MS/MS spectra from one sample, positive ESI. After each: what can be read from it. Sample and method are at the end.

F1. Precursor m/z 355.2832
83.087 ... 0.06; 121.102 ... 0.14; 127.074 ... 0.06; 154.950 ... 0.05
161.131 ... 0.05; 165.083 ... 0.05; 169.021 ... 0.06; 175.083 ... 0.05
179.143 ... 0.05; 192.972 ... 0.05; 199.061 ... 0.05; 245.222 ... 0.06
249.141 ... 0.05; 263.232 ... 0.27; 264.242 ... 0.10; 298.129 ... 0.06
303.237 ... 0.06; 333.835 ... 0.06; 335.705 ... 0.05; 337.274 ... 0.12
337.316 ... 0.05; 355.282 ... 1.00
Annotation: Composition C21H39O4+; not identified further. tR 595 s.

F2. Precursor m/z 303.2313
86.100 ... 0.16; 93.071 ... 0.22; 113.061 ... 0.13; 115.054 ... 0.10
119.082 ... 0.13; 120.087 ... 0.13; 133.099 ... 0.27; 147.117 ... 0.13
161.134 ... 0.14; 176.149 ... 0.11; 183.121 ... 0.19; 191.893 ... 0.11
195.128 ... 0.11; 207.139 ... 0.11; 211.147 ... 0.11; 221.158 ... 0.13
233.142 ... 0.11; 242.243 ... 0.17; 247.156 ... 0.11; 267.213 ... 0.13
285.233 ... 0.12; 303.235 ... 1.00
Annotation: No annotation. tR 595 s.

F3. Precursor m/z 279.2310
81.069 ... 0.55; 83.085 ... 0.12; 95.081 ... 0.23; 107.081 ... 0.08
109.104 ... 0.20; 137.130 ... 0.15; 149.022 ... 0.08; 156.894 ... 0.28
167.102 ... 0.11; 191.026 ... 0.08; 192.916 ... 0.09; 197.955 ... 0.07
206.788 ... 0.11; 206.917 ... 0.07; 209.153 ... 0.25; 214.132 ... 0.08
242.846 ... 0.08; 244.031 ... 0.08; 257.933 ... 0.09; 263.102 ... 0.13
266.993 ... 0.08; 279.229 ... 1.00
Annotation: Ion formula probably C18H31O2+. tR 597 s.

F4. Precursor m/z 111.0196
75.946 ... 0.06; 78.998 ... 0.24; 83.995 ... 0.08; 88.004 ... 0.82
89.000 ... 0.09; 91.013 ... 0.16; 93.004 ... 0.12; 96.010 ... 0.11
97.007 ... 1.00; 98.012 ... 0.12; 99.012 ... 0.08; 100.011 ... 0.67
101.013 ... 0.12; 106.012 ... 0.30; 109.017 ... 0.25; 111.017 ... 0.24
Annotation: Ion formula probably C2H8O3P+. This scan alone may not settle the call. Much of the strong signal is not assigned to this ion. tR 599 s.

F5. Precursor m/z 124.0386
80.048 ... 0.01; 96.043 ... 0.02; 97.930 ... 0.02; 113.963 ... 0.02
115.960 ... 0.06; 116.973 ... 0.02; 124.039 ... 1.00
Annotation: Composition C6H6NO2+; not identified further. This scan alone may not settle the call. tR 603 s.

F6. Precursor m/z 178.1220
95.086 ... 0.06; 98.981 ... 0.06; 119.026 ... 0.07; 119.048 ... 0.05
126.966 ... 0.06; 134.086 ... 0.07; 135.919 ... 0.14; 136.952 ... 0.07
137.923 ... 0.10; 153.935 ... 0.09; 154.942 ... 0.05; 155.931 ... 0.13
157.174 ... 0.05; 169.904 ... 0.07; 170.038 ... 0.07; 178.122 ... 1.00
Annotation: Composition C11H16NO+; not identified further. This scan alone may not settle the call. tR 609 s.

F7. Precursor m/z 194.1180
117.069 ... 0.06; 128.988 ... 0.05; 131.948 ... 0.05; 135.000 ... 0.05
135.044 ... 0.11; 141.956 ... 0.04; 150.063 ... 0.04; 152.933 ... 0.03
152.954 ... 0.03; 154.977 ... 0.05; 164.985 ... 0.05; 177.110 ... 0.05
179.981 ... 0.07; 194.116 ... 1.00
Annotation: Ion formula probably C11H16NO2+. tR 609 s.

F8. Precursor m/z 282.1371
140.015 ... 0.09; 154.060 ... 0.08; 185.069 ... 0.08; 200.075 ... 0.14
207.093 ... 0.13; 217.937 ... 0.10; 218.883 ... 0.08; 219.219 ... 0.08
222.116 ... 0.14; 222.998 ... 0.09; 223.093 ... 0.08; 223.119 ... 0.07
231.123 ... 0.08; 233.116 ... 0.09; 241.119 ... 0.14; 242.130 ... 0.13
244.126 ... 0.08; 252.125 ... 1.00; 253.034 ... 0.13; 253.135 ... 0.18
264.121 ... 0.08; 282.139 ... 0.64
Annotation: Precursor loses CH2O to 252.125, C2H4O2 to 222.116. tR 612 s.

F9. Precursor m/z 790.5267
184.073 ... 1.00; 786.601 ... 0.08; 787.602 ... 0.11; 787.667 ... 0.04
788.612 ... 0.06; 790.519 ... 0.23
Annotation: Ion formula probably C41H77NO11P+. This scan alone may not settle the call. tR 613 s.
Peak formulas, by exact mass: 790.519 precursor; 184.073 C5H15NO4P+

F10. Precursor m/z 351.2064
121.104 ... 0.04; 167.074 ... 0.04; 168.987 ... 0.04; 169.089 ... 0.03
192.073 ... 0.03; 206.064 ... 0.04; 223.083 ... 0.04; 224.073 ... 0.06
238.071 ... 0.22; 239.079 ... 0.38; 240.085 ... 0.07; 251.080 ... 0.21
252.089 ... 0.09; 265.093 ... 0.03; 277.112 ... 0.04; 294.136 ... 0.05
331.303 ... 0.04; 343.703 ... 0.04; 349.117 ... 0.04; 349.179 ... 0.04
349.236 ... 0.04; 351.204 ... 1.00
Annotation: Ion C22H27N2O2+, likely [M+H]+ of C22H26N2O2; structure open. tR 615 s.
Peak formulas, by exact mass: 351.204 precursor; 251.080 C15H11N2O2+; 239.079 C14H11N2O2+
Possible structures for C22H26N2O2 [M+H]+ (probability): 1,4-Bis(butylamino)anthracene-9,10-dione, CCCCNc1ccc(NCCCC)c2c1C(=O)c1ccccc1C2=O, p=0.14; 1-(butan-2-ylamino)-4-(butylamino)anthracene-9,10-dione, CCCCNc1ccc(NC(C)CC)c2c1C(=O)c1ccccc1C2=O, p=0.10; 1-amino-4-(octylamino)anthracene-9,10-dione, CCCCCCCCNc1ccc(N)c2c1C(=O)c1ccccc1C2=O, p=0.05; 1,5-bis(butylamino)anthracene-9,10-dione, CCCCNc1cccc2c1C(=O)c1cccc(NCCCC)c1C2=O, p=0.05; none of these, p=0.66

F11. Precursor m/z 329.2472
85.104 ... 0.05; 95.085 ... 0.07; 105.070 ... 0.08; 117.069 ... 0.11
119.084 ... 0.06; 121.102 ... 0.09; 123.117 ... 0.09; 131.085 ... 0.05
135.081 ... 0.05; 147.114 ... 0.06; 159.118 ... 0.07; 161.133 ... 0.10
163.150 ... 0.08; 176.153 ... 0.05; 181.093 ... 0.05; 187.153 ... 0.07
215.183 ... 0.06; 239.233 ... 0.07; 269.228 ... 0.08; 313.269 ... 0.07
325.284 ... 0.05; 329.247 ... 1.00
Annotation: Ion formula probably C22H33O2+. tR 616 s.

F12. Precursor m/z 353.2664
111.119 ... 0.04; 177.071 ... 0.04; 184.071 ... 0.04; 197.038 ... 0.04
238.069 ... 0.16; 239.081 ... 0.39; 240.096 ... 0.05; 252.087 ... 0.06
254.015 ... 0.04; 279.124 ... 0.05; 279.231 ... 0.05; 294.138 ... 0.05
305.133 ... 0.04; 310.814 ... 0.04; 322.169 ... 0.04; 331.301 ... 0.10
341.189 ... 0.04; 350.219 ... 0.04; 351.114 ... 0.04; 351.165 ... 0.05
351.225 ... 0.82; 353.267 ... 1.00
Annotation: Composition C19H38NaO4+; not identified further. This ion alone may not settle the call. Much of the strong signal is not assigned to this ion. tR 617 s.

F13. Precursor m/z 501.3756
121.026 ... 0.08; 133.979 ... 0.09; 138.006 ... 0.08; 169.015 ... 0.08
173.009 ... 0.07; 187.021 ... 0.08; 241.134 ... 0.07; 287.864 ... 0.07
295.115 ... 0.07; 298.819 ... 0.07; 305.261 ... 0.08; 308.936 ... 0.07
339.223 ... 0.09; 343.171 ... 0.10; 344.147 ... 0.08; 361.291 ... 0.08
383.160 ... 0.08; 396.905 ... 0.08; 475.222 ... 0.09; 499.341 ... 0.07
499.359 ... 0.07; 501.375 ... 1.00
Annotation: Ion formula probably C26H54NaO7+. This ion alone may not settle the call. tR 622 s.

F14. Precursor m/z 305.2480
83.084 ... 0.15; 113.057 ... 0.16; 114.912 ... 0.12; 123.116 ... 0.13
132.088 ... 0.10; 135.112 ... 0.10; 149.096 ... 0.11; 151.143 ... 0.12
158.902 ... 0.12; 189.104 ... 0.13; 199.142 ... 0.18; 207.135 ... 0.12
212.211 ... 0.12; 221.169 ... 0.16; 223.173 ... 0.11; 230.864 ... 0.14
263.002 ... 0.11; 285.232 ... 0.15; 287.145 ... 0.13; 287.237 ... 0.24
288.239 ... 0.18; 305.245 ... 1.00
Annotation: Composition C20H33O2+; not identified further. Much of the strong signal is not assigned to this ion. tR 624 s.

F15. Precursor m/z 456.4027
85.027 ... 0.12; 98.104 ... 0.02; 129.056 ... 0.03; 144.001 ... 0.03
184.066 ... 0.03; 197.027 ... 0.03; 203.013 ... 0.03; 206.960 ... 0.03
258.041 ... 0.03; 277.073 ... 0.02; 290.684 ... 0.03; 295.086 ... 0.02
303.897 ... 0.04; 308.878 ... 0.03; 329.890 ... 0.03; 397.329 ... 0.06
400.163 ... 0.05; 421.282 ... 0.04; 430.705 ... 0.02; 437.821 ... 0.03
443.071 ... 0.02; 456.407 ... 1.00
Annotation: Ion formula probably C27H54NO4+. tR 624 s.

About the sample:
Sample origin: Mus musculus
Acquired on: maXis
Study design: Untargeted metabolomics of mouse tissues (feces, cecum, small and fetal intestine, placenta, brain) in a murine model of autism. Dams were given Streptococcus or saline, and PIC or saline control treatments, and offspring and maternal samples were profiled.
Project: CalTech murine model autism study
